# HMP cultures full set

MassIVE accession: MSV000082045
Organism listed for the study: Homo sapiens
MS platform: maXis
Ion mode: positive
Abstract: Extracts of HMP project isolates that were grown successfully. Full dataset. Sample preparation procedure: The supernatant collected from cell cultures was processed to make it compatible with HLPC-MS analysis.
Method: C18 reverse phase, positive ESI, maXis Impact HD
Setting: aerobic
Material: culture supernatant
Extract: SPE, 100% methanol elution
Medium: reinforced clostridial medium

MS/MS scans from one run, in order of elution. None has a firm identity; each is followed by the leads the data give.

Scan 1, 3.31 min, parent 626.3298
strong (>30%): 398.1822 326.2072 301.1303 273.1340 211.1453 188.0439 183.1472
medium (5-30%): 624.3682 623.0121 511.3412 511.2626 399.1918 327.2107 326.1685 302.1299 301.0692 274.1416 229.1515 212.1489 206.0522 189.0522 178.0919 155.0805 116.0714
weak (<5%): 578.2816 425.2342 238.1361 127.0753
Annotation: Ion C31H44N7O7+, likely [M+H]+ of C31H43N7O7; structure open. Class: Carboxylic acids and derivatives.
Fragment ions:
  116.0714 = C5H10NO2+
  127.0753 = C7H11O2+
  155.0805 = C7H11N2O2+
  188.0439 = C9H6N3O2+
  189.0522 = C7H5N6O+
  398.1822 = C20H24N5O4+
  511.2626 = C26H35N6O5+ (C5H9NO2 lost)
  511.3412 = C28H43N6O3+ (C3HNO4 lost)

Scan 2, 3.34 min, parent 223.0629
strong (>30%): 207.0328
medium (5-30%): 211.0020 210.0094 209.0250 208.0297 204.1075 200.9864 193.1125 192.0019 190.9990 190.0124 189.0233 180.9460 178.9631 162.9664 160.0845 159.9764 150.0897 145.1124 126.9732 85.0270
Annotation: Likely siloxane background ion. This scan alone may not settle the call.

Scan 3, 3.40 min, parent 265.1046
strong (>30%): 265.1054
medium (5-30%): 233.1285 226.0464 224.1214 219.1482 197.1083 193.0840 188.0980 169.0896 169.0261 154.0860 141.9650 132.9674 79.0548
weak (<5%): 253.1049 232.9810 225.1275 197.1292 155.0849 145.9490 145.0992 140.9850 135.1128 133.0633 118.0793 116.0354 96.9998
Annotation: Losses from the precursor: C5H8O4 to 133.0633. Low-mass fragments fit 155.0849 C12H11+, 79.0548 C6H7+. No formula scored well. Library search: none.

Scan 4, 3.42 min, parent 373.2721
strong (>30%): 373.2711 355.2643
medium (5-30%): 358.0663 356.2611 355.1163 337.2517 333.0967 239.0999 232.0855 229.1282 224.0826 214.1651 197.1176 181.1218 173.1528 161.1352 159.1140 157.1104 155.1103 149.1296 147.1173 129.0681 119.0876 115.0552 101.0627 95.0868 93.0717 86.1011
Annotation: Best ion formula, uncertain: C24H37O3+. Some main peaks are unassigned, so the spectrum may be mixed.

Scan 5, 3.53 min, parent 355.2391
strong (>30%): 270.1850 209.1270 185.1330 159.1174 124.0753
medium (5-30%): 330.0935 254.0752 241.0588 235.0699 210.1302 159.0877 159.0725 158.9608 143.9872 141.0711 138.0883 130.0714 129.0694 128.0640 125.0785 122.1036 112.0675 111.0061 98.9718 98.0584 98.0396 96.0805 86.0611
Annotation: Low-mass fragments fit 159.1174 C12H15+, 129.0694 C10H9+, 96.0805 C6H10N+. Tentative formulas, best first: C22H31N2O2+ (score 0.20, explains 43%). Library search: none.

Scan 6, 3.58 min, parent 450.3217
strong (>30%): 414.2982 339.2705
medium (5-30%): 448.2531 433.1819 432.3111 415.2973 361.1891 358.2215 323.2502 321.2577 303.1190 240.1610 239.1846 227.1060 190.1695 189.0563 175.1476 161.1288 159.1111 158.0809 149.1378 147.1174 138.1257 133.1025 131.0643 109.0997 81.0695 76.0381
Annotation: Tentatively glycodeoxycholic acid, CC(CCC(=O)NCC(=O)O)C1CCC2C3CCC4CC(O)CCC4(C)C3CC(O)C12C or a related isomer (C26H43NO5, [M+H]+). Class: Steroids and steroid derivatives.
Ranked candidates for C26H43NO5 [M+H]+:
  glycodeoxycholic acid, CC(CCC(=O)NCC(=O)O)C1CCC2C3CCC4CC(O)CCC4(C)C3CC(O)C12C, p=0.25
  CC(CCC(=O)O)C1CCC2C3CCC4CC(OC(=O)CN)CCC4(C)C3CC(O)C12C, p=0.03
  something else, p=0.72
Fragment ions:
  76.0381 = C2H6NO2+
  81.0695 = C6H9+
  109.0997 = C8H13+
  147.1174 = C11H15+
  158.0809 = C7H12NO3+
  175.1476 = C13H19+
  227.1060 = C15H15O2+
  321.2577 = C24H33+ (C2H11NO5 lost)
  414.2982 = C26H40NO3+ (2 H2O lost)
  432.3111 = C26H42NO4+ (H2O lost)

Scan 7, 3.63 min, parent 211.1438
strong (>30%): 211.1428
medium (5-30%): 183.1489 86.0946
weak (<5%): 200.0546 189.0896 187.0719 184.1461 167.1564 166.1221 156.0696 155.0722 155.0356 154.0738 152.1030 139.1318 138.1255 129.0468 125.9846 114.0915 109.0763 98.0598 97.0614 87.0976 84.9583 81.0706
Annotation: Ion C11H19N2O2+, likely [M+H]+ of C11H18N2O2; structure open.

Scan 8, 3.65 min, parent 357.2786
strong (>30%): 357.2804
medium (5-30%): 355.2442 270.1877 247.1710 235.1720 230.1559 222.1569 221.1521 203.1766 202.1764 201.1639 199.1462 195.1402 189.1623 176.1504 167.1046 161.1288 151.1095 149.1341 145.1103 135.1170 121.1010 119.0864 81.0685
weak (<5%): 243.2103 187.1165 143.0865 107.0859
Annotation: Ion formula C24H37O2+; adduct and structure open.

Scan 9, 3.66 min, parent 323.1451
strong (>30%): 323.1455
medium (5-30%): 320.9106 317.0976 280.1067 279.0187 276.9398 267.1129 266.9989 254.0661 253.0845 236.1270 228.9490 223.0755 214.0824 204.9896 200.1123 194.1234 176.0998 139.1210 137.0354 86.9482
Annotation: Best ion formula, uncertain: C15H24NaO6+. Another ion of the same compound would help confirm this.

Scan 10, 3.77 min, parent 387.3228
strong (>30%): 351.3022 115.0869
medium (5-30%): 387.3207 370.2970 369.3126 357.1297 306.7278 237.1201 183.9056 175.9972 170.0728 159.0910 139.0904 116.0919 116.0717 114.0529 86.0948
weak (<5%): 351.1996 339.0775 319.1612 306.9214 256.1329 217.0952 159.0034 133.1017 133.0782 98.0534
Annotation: Ion C21H43N2O4+, likely [M+H]+ of C21H42N2O4; structure open.
Fragment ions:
  115.0869 = C5H11N2O+
  133.1017 = C10H13+
  159.0910 = C10H11N2+
  351.3022 = C21H39N2O2+ (2 H2O lost)
  369.3126 = C21H41N2O3+ (H2O lost)
  370.2970 = C21H40NO4+ (NH3 lost)
  387.3207 = precursor

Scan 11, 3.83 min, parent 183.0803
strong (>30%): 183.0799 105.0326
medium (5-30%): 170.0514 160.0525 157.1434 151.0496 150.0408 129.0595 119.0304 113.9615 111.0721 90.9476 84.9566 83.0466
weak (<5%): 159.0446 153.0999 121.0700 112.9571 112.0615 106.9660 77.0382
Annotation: Tentatively Benzophenone, O=C(c1ccccc1)c1ccccc1 or a related isomer (C13H10O, [M+H]+). Class: Benzene and substituted derivatives.
Ranked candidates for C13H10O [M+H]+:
  Benzophenone, O=C(c1ccccc1)c1ccccc1, p=0.43
  something else, p=0.57
Fragment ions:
  77.0382 = C6H5+ (C7H6O lost)
  105.0326 = C7H5O+ (C6H6 lost)
  183.0799 = precursor

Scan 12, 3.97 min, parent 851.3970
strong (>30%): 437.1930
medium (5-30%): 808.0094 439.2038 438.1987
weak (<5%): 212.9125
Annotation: Best ion formula, uncertain: C48H60NaO12+. Another ion of the same compound would help confirm this.

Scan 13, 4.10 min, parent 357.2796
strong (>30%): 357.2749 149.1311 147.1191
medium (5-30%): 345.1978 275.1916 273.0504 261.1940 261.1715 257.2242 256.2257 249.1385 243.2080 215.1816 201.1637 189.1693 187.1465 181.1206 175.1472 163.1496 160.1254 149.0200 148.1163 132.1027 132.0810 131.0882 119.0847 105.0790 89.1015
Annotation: Best ion formula, uncertain: C24H37O2+.

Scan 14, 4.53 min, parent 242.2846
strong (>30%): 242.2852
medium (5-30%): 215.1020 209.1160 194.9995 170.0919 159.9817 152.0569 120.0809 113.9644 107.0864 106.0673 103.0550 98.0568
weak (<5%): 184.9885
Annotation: Best ion formula, uncertain: C16H36N+.

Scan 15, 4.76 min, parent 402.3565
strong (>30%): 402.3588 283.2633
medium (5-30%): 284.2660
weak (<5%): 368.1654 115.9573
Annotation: Best ion formula, uncertain: C23H48NO4+.
Fragment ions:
  283.2633 = C18H35O2+ (C5H13NO2 lost)
  402.3588 = precursor

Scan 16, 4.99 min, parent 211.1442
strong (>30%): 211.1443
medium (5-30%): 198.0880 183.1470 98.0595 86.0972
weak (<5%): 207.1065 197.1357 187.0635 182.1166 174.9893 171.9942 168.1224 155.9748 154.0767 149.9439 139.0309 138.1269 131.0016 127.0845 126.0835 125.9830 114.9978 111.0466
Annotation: Tentatively Cyclo(proline-leucine), CC(C)CC1NC(=O)C2CCCN2C1=O or a related isomer (C11H18N2O2, [M+H]+).

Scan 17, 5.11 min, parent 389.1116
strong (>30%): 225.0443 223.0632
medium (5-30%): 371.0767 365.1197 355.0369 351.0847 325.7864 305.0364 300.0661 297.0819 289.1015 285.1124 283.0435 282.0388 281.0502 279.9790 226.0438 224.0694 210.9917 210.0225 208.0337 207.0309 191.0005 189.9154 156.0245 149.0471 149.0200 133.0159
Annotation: Best ion formula, uncertain: C20H16F3N2O3+. This scan alone may not settle the call.
Fragment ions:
  225.0443 = C13H6FN2O+ (C7H10F2O2 lost)
  226.0438 = C14H6F2N+ (C6H10FNO3 lost)
  281.0502 = C16H7F2N2O+ (C4H9FO2 lost)

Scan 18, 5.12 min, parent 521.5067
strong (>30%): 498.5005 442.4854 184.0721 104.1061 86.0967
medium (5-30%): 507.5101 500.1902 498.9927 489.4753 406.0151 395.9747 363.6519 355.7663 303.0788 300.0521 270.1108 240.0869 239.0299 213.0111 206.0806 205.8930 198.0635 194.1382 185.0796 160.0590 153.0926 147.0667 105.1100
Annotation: Low-mass fragments fit 104.1061 C5H14NO+, 86.0967 C5H12N+. Possible markers: 104.1061 (choline). No formula scored well. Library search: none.

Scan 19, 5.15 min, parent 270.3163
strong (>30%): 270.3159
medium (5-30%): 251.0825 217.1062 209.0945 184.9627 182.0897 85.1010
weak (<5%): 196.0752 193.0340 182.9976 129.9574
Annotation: Ion formula C18H40N+; adduct and structure open.
